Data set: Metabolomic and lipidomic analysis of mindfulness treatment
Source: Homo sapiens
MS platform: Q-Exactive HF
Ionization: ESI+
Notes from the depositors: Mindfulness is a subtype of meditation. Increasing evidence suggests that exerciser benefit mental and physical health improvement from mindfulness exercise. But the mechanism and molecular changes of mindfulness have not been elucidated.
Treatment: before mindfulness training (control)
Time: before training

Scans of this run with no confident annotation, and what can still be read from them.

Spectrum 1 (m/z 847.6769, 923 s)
67.055: 1526 <C5H7+>
69.071: 436 <C5H9+>
71.086: 280 <C5H11+>
75.982: 291
81.070: 1580 <C6H9+>
83.086: 495 <C6H11+>
91.055: 399 <C7H7+>
93.070: 396 <C7H9+>
95.086: 1569 <C7H11+>
109.101: 421 <C8H13+>
123.117: 388 <C9H15+>
135.116: 362
427.364: 349
549.484: 482 <C33H66NaO4+>
567.428: 499
574.487: 393
575.500: 606 <C35H68NaO4+>
847.676: 10000 <C53H92NaO6+ precursor>
Interpretation: Best ion formula, uncertain: C53H92NaO6+.

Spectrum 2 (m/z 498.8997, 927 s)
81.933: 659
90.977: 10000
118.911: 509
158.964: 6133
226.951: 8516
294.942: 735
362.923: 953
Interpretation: Likely salt cluster ion: C7H3O10F6Na6+. Confidence 0.96.

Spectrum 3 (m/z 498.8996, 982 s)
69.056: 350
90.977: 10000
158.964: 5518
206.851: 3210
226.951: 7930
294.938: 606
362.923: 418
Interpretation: Likely salt cluster ion: C7H3O10F6Na6+. Confidence 0.96.
